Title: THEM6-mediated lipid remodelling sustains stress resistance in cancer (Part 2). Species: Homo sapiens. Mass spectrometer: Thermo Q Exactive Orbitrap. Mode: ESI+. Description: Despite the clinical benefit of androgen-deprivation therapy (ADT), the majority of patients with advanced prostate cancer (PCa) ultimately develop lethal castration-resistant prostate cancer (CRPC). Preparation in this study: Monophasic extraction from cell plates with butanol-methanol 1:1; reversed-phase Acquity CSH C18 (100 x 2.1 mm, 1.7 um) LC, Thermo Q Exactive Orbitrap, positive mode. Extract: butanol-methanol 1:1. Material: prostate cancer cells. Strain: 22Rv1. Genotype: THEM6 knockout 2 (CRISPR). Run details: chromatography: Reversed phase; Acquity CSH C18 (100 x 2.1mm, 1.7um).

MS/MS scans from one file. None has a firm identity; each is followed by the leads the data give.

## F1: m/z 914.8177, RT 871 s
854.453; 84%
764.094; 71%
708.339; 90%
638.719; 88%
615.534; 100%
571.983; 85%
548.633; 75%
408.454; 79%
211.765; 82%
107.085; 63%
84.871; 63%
Best ion formula, uncertain: C58H108NO6+.

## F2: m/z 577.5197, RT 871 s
577.521; 100% "C37H69O4+ precursor"
448.964; 6%
222.762; 6%
222.283; 6%
106.983; 5%
98.062; 5%
97.101; 8% "C7H13+"
95.086; 28% "C7H11+"
71.086; 11% "C5H11+"
57.070; 21% "C4H9+"
Ion formula C37H69O4+; adduct and structure open. Confidence 0.99.

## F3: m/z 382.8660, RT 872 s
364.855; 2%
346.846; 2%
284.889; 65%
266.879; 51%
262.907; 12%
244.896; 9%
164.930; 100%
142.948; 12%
Likely inorganic or metal-containing ion. Confidence 0.80.

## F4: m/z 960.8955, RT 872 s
541.578; 2%
536.675; 2%
441.214; 2%
409.285; 2%
107.116; 2%
102.128; 100%
85.101; 5% "C6H13+"
80.952; 2%
67.052; 2%
Best ion formula, uncertain: C61H118NO6+. Confidence 0.59.

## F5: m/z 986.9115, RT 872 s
653.667; 3%
596.991; 4%
460.344; 3%
459.395; 3%
449.142; 3%
217.944; 3%
102.128; 100%
85.101; 6% "C6H13+"
73.921; 3%
Best ion formula, uncertain: C63H120NO6+. Confidence 0.87.

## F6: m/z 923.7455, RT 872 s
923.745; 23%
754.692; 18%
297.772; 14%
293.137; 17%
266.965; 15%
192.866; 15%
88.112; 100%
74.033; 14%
Ion formula C57H104KO6+; adduct and structure open. This ion alone may not settle the call. Some main peaks are unassigned, so the spectrum may be mixed.

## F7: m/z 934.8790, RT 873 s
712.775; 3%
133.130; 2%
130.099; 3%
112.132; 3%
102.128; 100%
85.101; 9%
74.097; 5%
Small ions: 102.128 C6H16N+, 85.101 C6H13+. Formula: undetermined. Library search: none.

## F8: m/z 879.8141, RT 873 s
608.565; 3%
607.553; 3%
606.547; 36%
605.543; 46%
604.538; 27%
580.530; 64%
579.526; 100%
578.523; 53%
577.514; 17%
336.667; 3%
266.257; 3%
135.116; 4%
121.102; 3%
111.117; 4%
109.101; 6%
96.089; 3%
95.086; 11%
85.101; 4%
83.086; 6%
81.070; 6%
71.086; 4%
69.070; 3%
Best ion formula, uncertain: C54H107N2O6+. This ion alone may not settle the call.

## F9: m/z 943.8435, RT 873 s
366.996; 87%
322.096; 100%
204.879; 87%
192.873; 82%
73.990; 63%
Ion formula C59H111N2O6+; adduct and structure open. This ion alone may not settle the call. Some main peaks are unassigned, so the spectrum may be mixed.

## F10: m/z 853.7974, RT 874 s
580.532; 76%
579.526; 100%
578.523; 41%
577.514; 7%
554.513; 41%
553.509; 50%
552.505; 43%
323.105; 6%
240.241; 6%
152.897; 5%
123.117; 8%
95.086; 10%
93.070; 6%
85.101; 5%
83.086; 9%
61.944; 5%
Small ions: 123.117 C9H15+, 95.086 C7H11+, 93.070 C7H9+, 85.101 C6H13+, 83.086 C6H11+. Formula: undetermined. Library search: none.

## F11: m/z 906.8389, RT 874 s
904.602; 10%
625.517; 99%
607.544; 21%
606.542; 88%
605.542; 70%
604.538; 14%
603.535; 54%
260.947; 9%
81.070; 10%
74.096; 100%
Small ions: 81.070 C6H9+, 74.096 C4H12N+. Formula: undetermined. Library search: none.

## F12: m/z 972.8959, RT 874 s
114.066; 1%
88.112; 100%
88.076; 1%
Best ion formula, uncertain: C62H118NO6+. Confidence 0.51.

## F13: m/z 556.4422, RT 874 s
371.228; 65% "C16H35O9+"
221.139; 6% "C10H21O5+"
217.828; 6%
181.125; 6%
177.112; 43% "C8H17O4+"
145.060; 6%
142.033; 5%
133.086; 100% "C6H13O3+"
92.042; 6%
89.060; 98% "C4H9O2+"
Likely Octaethylene glycol monododecyl ether, CCCCCCCCCCCCOCCOCCOCCOCCOCCOCCOCCOCCO or a close isomer (C28H58O9, [M+NH4]+). Confidence 0.75.
Possible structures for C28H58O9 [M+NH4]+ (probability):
  Octaethylene glycol monododecyl ether, CCCCCCCCCCCCOCCOCCOCCOCCOCCOCCOCCOCCO: 75%
  not listed: 25%

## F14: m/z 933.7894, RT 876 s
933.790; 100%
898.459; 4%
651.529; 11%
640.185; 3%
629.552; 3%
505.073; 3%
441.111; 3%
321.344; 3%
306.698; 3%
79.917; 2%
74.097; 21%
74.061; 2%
Ion formula C59H106NaO6+; adduct and structure open. This ion alone may not settle the call.

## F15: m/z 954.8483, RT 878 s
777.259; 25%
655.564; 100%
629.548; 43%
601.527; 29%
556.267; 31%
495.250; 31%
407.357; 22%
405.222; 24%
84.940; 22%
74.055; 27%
Ion formula C61H112NO6+; adduct and structure open.

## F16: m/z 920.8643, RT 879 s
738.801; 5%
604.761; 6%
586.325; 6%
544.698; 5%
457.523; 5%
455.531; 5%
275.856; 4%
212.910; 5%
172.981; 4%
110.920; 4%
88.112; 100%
Best ion formula, uncertain: C58H114NO6+. Confidence 0.80.

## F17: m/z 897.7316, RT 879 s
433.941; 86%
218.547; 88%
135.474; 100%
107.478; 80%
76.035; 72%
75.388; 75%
Ion formula C55H102KO6+; adduct and structure open. This ion alone may not settle the call. Some main peaks are unassigned, so the spectrum may be mixed.

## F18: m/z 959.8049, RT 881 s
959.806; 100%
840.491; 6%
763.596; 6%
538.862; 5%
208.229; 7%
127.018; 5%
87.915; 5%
Ion formula C61H108NaO6+; adduct and structure open. This ion alone may not settle the call.

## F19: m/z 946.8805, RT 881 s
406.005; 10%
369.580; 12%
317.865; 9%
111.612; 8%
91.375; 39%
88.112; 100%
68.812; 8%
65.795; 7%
Best ion formula, uncertain: C60H116NO6+. Likely class: Glycerolipids. Confidence 0.83.

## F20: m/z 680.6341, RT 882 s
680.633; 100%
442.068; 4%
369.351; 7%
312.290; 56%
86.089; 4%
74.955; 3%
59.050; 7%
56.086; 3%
Formula candidates: C46H82NO2+ (62% of fragment height). If C46H82NO2+: peaks explained: 369.351 C27H45+, 312.290 C19H38NO2+, 59.050 C3H7O+. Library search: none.

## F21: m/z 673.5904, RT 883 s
673.589; 100% "C45H78NaO2+ precursor"
626.417; 2%
474.527; 3%
369.352; 4% "C27H45+"
305.246; 59% "C18H34NaO2+"
283.151; 5%
225.743; 2%
207.100; 9%
177.088; 3% "C9H14NaO2+"
59.049; 2%
Tentatively the lipid CE 18:1 (C45H78O2, [M+Na]+). Confidence 0.60.

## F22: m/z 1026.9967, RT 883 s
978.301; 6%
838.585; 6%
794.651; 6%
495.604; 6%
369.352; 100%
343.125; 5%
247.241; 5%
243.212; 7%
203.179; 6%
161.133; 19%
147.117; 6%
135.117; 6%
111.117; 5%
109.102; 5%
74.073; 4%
Small ions: 161.133 C12H17+, 147.117 C11H15+, 135.117 C10H15+, 111.117 C8H15+. Formula: undetermined. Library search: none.
